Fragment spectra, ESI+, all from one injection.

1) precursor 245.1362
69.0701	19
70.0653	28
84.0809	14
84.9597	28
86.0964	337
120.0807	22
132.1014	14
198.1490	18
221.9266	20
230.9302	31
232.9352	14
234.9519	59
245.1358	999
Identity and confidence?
Fragments with one fitting formula: 120.0807 C8H10N+, 86.0964 C5H12N+, 70.0653 C4H8N+, 69.0701 C5H9+. Formula: undetermined. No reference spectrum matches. Retention time: 1.9 min.

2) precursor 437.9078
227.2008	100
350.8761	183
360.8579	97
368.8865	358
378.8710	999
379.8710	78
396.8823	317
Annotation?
Reads as inorganic or metal-containing ion. Retention time: 1.9 min.

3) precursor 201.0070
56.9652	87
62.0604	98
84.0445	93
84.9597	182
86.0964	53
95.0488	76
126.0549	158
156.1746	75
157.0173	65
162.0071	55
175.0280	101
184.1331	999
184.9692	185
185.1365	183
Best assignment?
Fragments with one fitting formula: 84.0445 C4H6NO+. Formula: undetermined. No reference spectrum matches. Retention time: 1.9 min.

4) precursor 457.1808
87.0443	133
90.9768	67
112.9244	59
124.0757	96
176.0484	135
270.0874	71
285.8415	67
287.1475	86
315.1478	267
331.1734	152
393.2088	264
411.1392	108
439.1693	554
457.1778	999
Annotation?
Losses from the precursor: H2O to 439.1693, C2H6O to 411.1392. Fragments with one fitting formula: 124.0757 C7H10NO+, 87.0443 C4H7O2+. Formula: undetermined. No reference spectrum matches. Retention time: 1.9 min.

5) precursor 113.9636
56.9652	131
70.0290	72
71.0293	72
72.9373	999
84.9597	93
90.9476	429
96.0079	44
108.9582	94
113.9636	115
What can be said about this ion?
Reads as iron adduct ion (FeC2H4NO+). Retention time: 1.8 min.

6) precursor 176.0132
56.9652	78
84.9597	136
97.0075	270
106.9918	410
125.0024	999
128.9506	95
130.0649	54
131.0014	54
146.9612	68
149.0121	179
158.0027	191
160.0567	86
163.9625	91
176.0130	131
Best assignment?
Reads as calcium adduct ion (CaC6H6N3O+). Retention time: 1.8 min.

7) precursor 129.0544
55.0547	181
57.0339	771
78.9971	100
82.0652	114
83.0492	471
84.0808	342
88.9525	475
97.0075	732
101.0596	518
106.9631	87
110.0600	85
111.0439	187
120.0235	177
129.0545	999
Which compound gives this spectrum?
Losses from the precursor: H2O to 111.0439, CO to 101.0596, CH2O2 to 83.0492, C2H2O3 to 55.0547. Fragments with one fitting formula: 83.0492 C5H7O+, 57.0339 C3H5O+, 55.0547 C4H7+. Formula: undetermined. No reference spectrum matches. Retention time: 1.8 min.

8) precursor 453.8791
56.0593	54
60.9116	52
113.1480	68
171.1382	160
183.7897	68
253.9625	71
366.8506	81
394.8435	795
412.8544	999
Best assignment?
Reads as inorganic or metal-containing ion. Retention time: 1.8 min.

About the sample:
Organism or sample type: Homo sapiens
Instrument: Q Exactive
Study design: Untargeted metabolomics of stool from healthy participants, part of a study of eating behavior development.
Clinical group: healthy
Extract: ethanol-water (9:1)
Method: C18 RP-UHPLC, Q Exactive, positive mode
Material: stool
Title: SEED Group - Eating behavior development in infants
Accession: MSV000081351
